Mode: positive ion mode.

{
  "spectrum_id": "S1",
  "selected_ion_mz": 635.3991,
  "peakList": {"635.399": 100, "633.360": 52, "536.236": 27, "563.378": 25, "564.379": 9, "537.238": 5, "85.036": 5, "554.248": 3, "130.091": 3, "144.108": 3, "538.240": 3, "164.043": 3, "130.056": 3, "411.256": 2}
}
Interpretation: Best ion formula, uncertain: C30H60NaO12+. Another ion of the same compound would help confirm this. RT = 6.1 min

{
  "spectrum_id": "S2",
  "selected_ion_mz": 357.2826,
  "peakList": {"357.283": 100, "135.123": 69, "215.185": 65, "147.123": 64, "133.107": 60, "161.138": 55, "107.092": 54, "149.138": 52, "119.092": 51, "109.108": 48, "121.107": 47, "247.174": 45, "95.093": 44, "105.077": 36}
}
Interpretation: Best ion formula, uncertain: C24H37O2+. This scan alone may not settle the call. Much of the strong signal is not assigned to this ion. RT = 6.1 min

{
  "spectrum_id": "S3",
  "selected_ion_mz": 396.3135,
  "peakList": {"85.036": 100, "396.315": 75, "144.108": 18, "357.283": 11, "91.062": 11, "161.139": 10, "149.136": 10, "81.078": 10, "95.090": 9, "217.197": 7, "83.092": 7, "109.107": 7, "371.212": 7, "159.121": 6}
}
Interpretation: The ion is C23H42NO4+. This scan alone may not settle the call. RT = 6.3 min

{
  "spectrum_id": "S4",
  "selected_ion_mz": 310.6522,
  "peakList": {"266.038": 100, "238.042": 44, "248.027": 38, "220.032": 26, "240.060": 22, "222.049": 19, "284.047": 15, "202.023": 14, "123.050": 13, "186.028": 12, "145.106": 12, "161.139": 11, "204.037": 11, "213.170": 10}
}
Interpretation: Not annotated. RT = 6.3 min

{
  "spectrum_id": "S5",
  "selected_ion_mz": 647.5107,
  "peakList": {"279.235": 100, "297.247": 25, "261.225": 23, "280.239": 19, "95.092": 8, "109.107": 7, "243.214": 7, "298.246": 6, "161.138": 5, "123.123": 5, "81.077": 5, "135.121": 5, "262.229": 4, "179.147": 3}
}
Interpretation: Fragment formulas: 297.247 C18H33O3+, 279.235 C18H31O2+, 261.225 C18H29O+. Best ion formula, uncertain: C36H71O9+. (p = 0.57). RT = 6.3 min

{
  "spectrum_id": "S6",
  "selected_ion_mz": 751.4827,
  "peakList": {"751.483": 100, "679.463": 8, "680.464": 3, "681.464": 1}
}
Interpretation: Best ion formula, uncertain: C36H72NaO14+. Another ion of the same compound would help confirm this. (p = 0.79). RT = 6.3 min

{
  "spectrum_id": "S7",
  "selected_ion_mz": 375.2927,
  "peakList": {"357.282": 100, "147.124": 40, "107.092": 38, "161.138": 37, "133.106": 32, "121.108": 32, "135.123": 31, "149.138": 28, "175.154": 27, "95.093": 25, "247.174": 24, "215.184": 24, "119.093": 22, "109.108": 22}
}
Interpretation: Losses from the precursor: H2O to 357.282. The ion is C24H39O3+. Much of the strong signal is not assigned to this ion. RT = 6.3 min

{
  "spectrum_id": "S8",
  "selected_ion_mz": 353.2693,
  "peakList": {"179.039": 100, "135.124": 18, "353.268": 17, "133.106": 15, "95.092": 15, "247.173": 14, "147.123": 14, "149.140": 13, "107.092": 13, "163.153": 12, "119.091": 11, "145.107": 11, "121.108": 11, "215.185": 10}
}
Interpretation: Best ion formula, uncertain: C21H37O4+. This scan alone may not settle the call. Much of the strong signal is not assigned to this ion. RT = 6.4 min

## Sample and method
Organism or sample type: Mus musculus
Mass spectrometer: impact
Study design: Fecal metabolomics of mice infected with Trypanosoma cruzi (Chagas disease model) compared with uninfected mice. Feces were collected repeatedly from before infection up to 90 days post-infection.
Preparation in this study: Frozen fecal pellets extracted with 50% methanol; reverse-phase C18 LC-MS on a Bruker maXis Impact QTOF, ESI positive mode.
Sample metadata: material: feces; time: day 10 post-infection; latitude and longitude as deposited: 32.84 N, 117.26 W; extract: 50% methanol; treatment: Trypanosoma cruzi infection (CL+Luc); infection phase: post; health: Chagas disease (infected); method: LC-MS C18 positive ESI, maXis Impact
Repository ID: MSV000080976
